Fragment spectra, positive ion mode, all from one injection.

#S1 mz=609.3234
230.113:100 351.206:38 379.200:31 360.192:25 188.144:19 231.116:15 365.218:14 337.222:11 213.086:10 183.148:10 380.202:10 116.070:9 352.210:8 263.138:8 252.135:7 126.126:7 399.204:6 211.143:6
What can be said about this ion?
By mass alone: 126.126 C8H16N+, 116.070 C5H10NO2+. Formula: undetermined. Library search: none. RT = 7.4 min

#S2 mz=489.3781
100.110:100[C6H14N+] 368.291:45[C25H38NO+] 249.195:16[C15H25N2O+] 241.190:10[C13H25N2O2+] 213.196:10 369.294:8 101.114:7
Best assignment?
Best ion formula, uncertain: C28H49N4O3+. A better scan would help confirm this. RT = 7.6 min

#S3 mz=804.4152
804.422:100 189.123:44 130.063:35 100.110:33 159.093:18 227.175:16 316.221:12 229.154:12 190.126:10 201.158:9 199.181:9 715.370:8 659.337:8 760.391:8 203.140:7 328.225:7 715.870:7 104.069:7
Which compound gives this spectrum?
By mass alone: 130.063 C9H8N+, 104.069 C4H10NO2+. Possible markers: 130.063 (indole methylene). Formula: undetermined. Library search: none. RT = 7.7 min

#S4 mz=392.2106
144.079:100[C10H10N+] 249.138:96[C14H18FN2O+] 392.212:45[C24H27FN3O+ (precursor)] 250.143:25 149.023:12 145.081:12 171.090:9[C11H11N2+] 117.068:7[C9H9+] 188.145:5 116.070:5 280.140:4 187.006:3 250.219:3 263.155:3
Which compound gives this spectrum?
[M+H]+ of C24H26FN3O; best candidate, uncertain: Biriperone, O=C(CCCN1CCN2Cc3[nH]c4ccccc4c3CC2C1)c1ccc(F)cc1. RT = 7.8 min.
Ranked candidates for C24H26FN3O [M+H]+: 0.56 Biriperone, O=C(CCCN1CCN2Cc3[nH]c4ccccc4c3CC2C1)c1ccc(F)cc1 | 0.44 something else

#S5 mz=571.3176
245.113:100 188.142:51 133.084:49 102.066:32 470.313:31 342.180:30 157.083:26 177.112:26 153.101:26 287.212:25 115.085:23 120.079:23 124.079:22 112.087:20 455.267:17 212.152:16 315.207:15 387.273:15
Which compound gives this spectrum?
By mass alone: 115.085 C5H11N2O+. Formula: undetermined. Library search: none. RT = 7.8 min

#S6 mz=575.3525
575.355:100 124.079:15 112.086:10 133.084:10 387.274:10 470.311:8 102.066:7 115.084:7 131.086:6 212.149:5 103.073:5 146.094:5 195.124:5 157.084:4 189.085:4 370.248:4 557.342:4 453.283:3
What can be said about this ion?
Neutral losses: H2O to 557.342. Formula: undetermined. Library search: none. RT = 7.8 min

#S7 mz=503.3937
128.106:100[C7H14NO+] 156.101:82[C8H14NO2+] 100.110:18 255.206:8[C14H27N2O2+] 249.196:8 129.109:6 157.105:6 382.307:3
Annotation?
Tentatively CNC(CC(C)C)C(=O)N(C)C(CC(C)C)C(=O)N(C)C(CC(C)C)C(=O)NCCc1ccccc1 or a related isomer (C29H50N4O3, [M+H]+). Likely class: Carboxylic acids and derivatives. RT = 7.9 min.
Ranked candidates for C29H50N4O3 [M+H]+: 0.67 CNC(CC(C)C)C(=O)N(C)C(CC(C)C)C(=O)N(C)C(CC(C)C)C(=O)NCCc1ccccc1 | 0.33 something else

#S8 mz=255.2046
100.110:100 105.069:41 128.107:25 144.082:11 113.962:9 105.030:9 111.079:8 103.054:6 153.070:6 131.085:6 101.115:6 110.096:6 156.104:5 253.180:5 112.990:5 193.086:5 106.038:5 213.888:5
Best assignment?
By mass alone: 110.096 C7H12N+. Formula: undetermined. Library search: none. RT = 7.9 min

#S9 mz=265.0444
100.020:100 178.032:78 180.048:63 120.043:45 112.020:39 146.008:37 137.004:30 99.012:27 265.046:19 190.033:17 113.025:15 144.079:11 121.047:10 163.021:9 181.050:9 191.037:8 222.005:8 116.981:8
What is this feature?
Likely formula C12H12N2OS2 ([M+H]+, ion C12H13N2OS2+). RT = 7.9 min

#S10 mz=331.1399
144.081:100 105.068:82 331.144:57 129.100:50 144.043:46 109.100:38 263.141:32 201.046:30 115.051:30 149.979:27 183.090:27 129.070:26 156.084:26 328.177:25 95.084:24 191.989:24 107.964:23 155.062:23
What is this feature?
By mass alone: 129.070 C10H9+, 109.100 C8H13+, 105.068 C8H9+, 95.084 C7H11+. Formula: undetermined. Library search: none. RT = 8.0 min

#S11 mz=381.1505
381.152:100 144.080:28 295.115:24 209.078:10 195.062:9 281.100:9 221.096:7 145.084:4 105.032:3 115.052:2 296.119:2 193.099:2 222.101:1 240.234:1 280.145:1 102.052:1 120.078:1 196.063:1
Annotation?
By mass alone: 144.080 C10H10N+, 115.052 C9H7+. Formula: undetermined. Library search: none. RT = 8.0 min

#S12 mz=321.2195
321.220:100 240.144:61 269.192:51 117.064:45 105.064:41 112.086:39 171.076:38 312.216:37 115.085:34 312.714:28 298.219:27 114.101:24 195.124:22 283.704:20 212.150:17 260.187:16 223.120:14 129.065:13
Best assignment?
By mass alone: 117.064 C4H9N2O2+, 115.085 C5H11N2O+, 114.101 C5H12N3+, 112.086 C5H10N3+, 105.064 C3H9N2O2+. Formula: undetermined. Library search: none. RT = 8.0 min

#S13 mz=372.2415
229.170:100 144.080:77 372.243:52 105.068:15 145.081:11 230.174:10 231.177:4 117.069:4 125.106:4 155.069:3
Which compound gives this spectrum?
By mass alone: 144.080 C10H10N+, 105.068 C8H9+. Formula: undetermined. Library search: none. RT = 8.1 min

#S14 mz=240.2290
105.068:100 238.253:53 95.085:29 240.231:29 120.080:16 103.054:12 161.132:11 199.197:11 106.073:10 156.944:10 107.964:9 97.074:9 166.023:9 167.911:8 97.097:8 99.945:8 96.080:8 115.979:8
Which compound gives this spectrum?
Formula: undetermined. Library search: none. RT = 8.1 min

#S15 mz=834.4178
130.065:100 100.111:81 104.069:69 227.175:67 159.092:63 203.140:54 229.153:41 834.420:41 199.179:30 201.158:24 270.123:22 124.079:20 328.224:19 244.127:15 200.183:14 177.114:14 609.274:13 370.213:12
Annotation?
By mass alone: 130.065 C9H8N+, 100.111 C6H14N+. Possible markers: 130.065 (indole methylene). Formula: undetermined. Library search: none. RT = 8.1 min

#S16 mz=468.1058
271.058:100 450.098:65 295.056:37[C10H19N2O2S3+] 190.031:35[C10H8NOS+] 468.110:17 227.085:16[C7H19N2O2S2+] 333.015:15[C15H13N2OS3+] 363.082:14 451.101:13 261.071:12 452.096:11 155.994:10 139.031:10[C6H7N2S+] 297.074:10 272.060:10 191.035:9 144.080:9[C10H10N+] 231.059:8[C9H15N2OS2+]
Best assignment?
Best ion formula, uncertain: C20H26N3O4S3+. RT = 8.1 min.
Ranked candidates for C20H25N3O4S3 [M+H]+: 0.11 COC(=O)C1(C)CSC(CC(O)C2CSC(C3CSC(c4ccccc4O)=N3)N2)=N1 (in silico) | 0.89 something else

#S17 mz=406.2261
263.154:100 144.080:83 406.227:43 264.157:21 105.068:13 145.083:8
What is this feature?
By mass alone: 144.080 C10H10N+, 105.068 C8H9+. Formula: undetermined. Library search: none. RT = 8.2 min

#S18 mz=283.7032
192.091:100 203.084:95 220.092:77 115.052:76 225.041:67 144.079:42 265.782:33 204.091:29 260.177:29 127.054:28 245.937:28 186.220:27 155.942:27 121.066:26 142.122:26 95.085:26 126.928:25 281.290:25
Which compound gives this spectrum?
Formula: undetermined. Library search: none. RT = 8.2 min

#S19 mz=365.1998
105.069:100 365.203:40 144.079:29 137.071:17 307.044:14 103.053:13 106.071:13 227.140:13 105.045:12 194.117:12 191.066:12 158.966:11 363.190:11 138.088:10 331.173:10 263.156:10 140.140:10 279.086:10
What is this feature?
By mass alone: 144.079 C10H10N+, 105.069 C8H9+, 103.053 C8H7+. Formula: undetermined. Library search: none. RT = 8.2 min

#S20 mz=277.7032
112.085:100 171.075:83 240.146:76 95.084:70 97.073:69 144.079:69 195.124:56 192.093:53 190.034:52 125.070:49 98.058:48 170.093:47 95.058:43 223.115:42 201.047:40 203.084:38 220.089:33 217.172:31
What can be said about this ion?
Formula: undetermined. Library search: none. RT = 8.2 min

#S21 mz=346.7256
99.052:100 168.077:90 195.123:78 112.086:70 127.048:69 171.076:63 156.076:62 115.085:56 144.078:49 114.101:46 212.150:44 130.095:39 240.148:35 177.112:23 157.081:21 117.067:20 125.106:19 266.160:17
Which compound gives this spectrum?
By mass alone: 127.048 C5H7N2O2+, 125.106 C7H13N2+, 115.085 C5H11N2O+, 114.101 C5H12N3+, 112.086 C5H10N3+. Formula: undetermined. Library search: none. RT = 8.4 min

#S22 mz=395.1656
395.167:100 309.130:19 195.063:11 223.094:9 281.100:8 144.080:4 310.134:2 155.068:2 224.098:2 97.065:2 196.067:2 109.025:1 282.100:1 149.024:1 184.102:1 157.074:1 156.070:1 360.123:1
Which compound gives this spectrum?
By mass alone: 144.080 C10H10N+, 97.065 C6H9O+. Formula: undetermined. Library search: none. RT = 8.7 min

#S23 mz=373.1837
97.063:100[C6H9O+] 155.069:50[C8H11O3+] 144.080:28 115.074:15[C6H11O2+] 157.083:12 183.102:11 150.052:10 371.271:10 105.050:9 173.082:9 116.069:8 163.903:8 265.068:8 220.183:8 194.096:7 128.958:7 354.272:7 98.064:6
Best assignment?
Likely formula C18H28O8 ([M+H]+, ion C18H29O8+). This ion alone may not settle the call. RT = 8.7 min

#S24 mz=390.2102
155.070:100[C8H11O3+] 97.063:76[C6H9O+] 309.129:39[C16H21O6+ loss of C2H11NO2] 183.102:34[C13H13N+•] 281.098:30 173.080:30[C8H13O4+] 115.074:27[C6H11O2+] 195.063:23[C10H11O4+] 223.094:23 144.080:15 156.074:13 373.184:12[C18H29O8+ loss of NH3] 287.148:10[C14H23O6+] 149.023:10 282.234:8 105.053:6[C4H9O3+] 116.078:6 130.062:6
Best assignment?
Best ion formula, uncertain: C18H32NO8+. This ion alone may not settle the call. RT = 8.7 min

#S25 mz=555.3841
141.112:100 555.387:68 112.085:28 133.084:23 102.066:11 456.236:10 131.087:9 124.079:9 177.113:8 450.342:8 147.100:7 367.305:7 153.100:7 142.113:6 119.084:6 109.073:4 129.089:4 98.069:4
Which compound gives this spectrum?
By mass alone: 119.084 C9H11+, 112.085 C5H10N3+. Formula: undetermined. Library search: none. RT = 8.8 min

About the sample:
Sample origin: Xenorhabdus
Instrument: impact
Preparation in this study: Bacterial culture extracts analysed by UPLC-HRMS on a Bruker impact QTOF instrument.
Study design: UPLC-HRMS screen of 30 entomopathogenic bacterial strains of the genera Xenorhabdus and Photorhabdus. Culture extracts of each strain were measured alongside blanks and medium controls to compare their metabolite profiles.
Title: Xenorhabdus Photorhabdus GoetheUni
Repository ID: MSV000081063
